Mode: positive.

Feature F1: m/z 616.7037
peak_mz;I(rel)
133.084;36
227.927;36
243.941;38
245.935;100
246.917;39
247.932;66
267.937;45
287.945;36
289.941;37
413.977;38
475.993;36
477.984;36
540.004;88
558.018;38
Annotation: Reads as inorganic or metal-containing ion. It comes off at 4.1 min.

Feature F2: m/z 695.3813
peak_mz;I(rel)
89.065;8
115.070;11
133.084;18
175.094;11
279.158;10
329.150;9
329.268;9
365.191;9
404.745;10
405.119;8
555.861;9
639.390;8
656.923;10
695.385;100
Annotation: Best ion formula, uncertain: C31H60NaO15+. Another ion of the same compound would help confirm this. It comes off at 4.1 min.

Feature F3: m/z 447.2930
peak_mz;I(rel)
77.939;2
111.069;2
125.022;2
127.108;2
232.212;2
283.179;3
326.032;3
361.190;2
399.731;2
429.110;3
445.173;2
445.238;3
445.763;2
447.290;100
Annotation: Best ion formula, uncertain: C21H44NaO8+. Another ion of the same compound would help confirm this. It comes off at 4.2 min.

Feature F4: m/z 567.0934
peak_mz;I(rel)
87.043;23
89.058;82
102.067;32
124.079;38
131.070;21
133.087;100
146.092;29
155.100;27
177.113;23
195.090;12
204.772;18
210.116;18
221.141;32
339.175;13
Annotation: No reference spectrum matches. No confident formula. Fragments with one fitting formula: 133.087 C6H13O3+, 87.043 C4H7O2+. Possible markers: 133.087 (polyethylene glycol unit). It comes off at 4.2 min.

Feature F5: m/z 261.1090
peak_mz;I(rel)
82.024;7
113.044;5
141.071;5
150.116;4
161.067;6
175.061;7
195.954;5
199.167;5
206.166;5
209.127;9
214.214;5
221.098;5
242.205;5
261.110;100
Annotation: Best ion formula, uncertain: C13H18NaO4+. Another ion of the same compound would help confirm this. It comes off at 4.2 min.

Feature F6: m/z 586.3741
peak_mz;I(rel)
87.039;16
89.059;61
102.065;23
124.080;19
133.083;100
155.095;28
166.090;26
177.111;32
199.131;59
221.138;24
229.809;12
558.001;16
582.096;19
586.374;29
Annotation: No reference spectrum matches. No confident formula. Fragments with one fitting formula: 102.065 C3H8N3O+, 89.059 C4H9O2+. Possible markers: 89.059 (polyethylene glycol unit). It comes off at 4.2 min.

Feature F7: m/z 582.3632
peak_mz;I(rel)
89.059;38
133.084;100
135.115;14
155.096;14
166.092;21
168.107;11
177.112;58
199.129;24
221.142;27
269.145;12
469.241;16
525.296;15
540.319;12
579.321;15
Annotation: Best ion formula, uncertain: C31H52NO9+. It comes off at 4.2 min.

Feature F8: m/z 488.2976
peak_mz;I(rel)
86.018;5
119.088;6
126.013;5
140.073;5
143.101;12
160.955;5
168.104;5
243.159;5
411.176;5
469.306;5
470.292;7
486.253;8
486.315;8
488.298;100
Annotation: Best ion formula, uncertain: C26H43NNaO6+. This scan alone may not settle the call. It comes off at 4.4 min.

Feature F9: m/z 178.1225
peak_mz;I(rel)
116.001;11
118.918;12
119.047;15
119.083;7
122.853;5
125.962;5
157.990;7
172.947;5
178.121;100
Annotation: Best ion formula, uncertain: C11H16NO+. This scan alone may not settle the call. It comes off at 4.4 min.

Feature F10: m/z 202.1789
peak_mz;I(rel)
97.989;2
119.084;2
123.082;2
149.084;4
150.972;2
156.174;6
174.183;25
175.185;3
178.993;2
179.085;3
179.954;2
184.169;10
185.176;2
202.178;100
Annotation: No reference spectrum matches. No confident formula. Neutral losses: CO to 174.183, CH2O2 to 156.174. Fragments with one fitting formula: 156.174 C10H22N+. It comes off at 4.5 min.

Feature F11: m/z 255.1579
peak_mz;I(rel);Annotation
135.113;11;
138.090;5;
139.074;7;C8H11O2+
149.059;5;
152.006;5;
155.970;6;
167.149;11;
193.146;6;
195.138;100;C12H19O2+ (loss of C2H4O2)
196.139;20;
237.153;11;
239.083;7;
239.148;15;
255.158;62;C14H23O4+ (precursor)
Annotation: Likely formula C14H22O4 ([M+H]+, ion C14H23O4+). This scan alone may not settle the call. It comes off at 4.6 min.

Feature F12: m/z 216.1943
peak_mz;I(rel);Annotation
87.042;4;
95.085;3;C7H11+
111.024;6;
120.955;4;
142.159;5;C9H20N+ (loss of C3H6O2)
156.171;9;
156.971;4;
170.065;4;
170.159;10;
174.184;78;C10H24NO+ (loss of C2H2O)
188.163;32;C10H22NO2+ (loss of C2H4)
198.182;10;
204.920;5;
216.194;100;C12H26NO2+ (precursor)
Annotation: Likely formula C12H25NO2 ([M+H]+, ion C12H26NO2+). Class: Carboxylic acids and derivatives. This scan alone may not settle the call. It comes off at 4.6 min.
Candidates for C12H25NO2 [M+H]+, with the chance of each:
CCCCCCCCN(CCO)C(C)=O (in silico) (18%)
other (82%)

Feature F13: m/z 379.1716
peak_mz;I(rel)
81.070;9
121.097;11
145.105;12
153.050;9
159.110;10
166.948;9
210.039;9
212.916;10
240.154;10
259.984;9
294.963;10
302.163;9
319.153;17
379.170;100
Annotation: Best ion formula, uncertain: C18H28NaO7+. This scan alone may not settle the call. It comes off at 4.6 min.

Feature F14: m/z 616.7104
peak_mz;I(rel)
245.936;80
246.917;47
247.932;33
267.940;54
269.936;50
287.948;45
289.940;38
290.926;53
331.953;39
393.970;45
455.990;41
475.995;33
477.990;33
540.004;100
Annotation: Reads as inorganic or metal-containing ion. It comes off at 4.7 min.

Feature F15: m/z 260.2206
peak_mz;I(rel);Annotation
198.184;100;C12H24NO+ (loss of C2H6O2)
203.177;8;
218.209;8;
238.114;7;
244.107;6;
Annotation: Likely formula C14H29NO3 ([M+H]+, ion C14H30NO3+). This scan alone may not settle the call. It comes off at 4.7 min.

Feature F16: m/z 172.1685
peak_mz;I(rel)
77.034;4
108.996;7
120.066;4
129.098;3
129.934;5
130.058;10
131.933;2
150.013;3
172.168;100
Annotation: Best ion formula, uncertain: C10H22NO+. This scan alone may not settle the call. It comes off at 4.7 min.

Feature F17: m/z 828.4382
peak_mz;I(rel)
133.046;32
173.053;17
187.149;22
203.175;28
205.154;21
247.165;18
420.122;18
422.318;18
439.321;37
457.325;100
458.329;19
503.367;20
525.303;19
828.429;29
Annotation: Best ion formula, uncertain: C41H66NO16+. This scan alone may not settle the call. It comes off at 4.8 min.

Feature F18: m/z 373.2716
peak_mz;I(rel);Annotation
109.099;10;
124.081;8;
133.099;9;
185.130;14;
195.132;8;
229.186;7;
239.176;14;
254.195;8;
337.249;8;
355.260;100;C24H35O2+ (loss of H2O)
356.263;22;
357.266;8;
371.239;8;
373.276;48;C24H37O3+ (precursor)
Annotation: Best ion formula, uncertain: C24H37O3+. Class: Steroids and steroid derivatives. It comes off at 4.8 min.

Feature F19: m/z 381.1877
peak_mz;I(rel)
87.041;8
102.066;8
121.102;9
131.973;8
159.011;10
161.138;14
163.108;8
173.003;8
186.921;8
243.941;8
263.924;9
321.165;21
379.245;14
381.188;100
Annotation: Best ion formula, uncertain: C18H30NaO7+. It comes off at 4.8 min.

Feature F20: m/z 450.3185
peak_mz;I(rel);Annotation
133.100;8;C10H13+
161.132;8;C12H17+
161.146;11;
173.132;8;C13H17+
187.149;9;
229.160;7;
310.038;7;
321.256;11;C24H33+
339.267;20;C24H35O+
414.299;100;C26H40NO3+ (loss of 2 H2O)
415.305;32;
432.311;38;C26H42NO4+ (loss of H2O)
433.328;8;
447.291;8;
Annotation: Likely formula C26H43NO5 ([M+H]+, ion C26H44NO5+). Class: Steroids and steroid derivatives. It comes off at 4.8 min.
Candidates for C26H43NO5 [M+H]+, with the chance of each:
glycodeoxycholic acid, CC(CCC(=O)NCC(=O)O)C1CCC2C3CCC4CC(O)CCC4(C)C3CC(O)C12C (25%)
other (75%)

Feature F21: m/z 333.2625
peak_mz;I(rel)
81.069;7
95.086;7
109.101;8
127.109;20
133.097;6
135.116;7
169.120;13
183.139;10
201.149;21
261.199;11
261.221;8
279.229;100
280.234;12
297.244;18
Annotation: Composition C18H37O5+; not identified further. This scan alone may not settle the call. It comes off at 4.9 min.

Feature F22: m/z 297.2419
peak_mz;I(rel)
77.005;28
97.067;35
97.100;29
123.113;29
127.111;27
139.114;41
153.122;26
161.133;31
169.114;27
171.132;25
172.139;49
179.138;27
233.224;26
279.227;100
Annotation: Likely formula C18H32O3 ([M+H]+, ion C18H33O3+). Some main peaks are unassigned, so the spectrum may be mixed. It comes off at 4.9 min.

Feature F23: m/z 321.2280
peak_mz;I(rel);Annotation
123.114;8;
133.087;7;
171.138;100;C10H19O2+
172.140;8;
173.147;6;
216.091;8;
225.090;9;
277.105;8;
278.073;6;
301.179;7;
319.148;6;
319.210;7;
Annotation: [M+H]+ of C16H32O6, probably 2-[2-[2-(2-hydroxyethoxy)ethoxy]ethoxy]ethyl octanoate, CCCCCCCC(=O)OCCOCCOCCOCCO. This scan alone may not settle the call. It comes off at 5.0 min.
Candidates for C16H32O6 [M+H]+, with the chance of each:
2-[2-[2-(2-hydroxyethoxy)ethoxy]ethoxy]ethyl octanoate, CCCCCCCC(=O)OCCOCCOCCOCCO (74%)
other (26%)

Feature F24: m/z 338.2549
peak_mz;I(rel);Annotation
95.014;16;
125.062;7;
133.082;8;
145.048;7;
171.137;100;C10H19O2+
180.081;10;
185.027;9;
209.948;7;
238.109;7;
272.214;8;
283.200;9;
321.199;7;
321.233;9;
327.664;10;
Annotation: Best ion formula, uncertain: C16H36NO6+. Another ion of the same compound would help confirm this. It comes off at 5.0 min.

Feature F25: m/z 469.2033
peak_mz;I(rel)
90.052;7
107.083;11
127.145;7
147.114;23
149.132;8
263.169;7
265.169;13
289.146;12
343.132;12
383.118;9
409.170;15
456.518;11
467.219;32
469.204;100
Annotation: Best ion formula, uncertain: C21H34NaO10+. This scan alone may not settle the call. It comes off at 5.0 min.

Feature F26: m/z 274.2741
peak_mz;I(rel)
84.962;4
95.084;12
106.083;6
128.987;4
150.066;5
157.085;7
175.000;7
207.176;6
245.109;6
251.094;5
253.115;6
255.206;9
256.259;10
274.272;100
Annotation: Best ion formula, uncertain: C16H36NO2+. It comes off at 5.0 min.

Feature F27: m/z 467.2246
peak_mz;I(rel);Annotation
101.092;8;
133.093;8;
143.033;12;C6H7O4+
147.116;14;C11H15+
171.137;74;C10H19O2+
223.163;8;
225.002;9;C9H5O7+
347.188;8;
373.139;9;
407.210;12;
414.145;8;
453.301;14;
465.177;8;
467.221;100;C22H36NaO9+ (precursor)
Annotation: Best ion formula, uncertain: C22H36NaO9+. This scan alone may not settle the call. It comes off at 5.0 min.

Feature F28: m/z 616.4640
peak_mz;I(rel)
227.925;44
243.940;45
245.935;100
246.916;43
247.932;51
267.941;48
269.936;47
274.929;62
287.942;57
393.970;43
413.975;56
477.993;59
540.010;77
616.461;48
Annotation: Best ion formula, uncertain: C30H66NO11+. This scan alone may not settle the call. Some main peaks are unassigned, so the spectrum may be mixed. It comes off at 5.1 min.

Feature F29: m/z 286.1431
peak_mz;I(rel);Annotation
115.051;21;
123.046;8;
129.036;9;
135.044;23;C8H7O2+
139.008;8;
144.053;13;
159.043;14;C10H7O2+
171.043;26;C11H7O2+
201.055;89;C12H9O3+ (loss of C5H11N)
207.169;9;
216.168;9;
284.231;7;
284.291;8;
286.143;100;C17H20NO3+ (precursor)
Annotation: Composition C17H20NO3+; not identified further. This scan alone may not settle the call. It comes off at 5.1 min.

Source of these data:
Species: Homo sapiens
Instrument: maXis
Study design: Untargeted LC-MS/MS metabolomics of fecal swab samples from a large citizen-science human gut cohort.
Material: feces
Clinical group: unhealthy (not otherwise specified)
Extract: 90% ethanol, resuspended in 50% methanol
Title: AmericanGut3K dataset
Tags: Fecal
MassIVE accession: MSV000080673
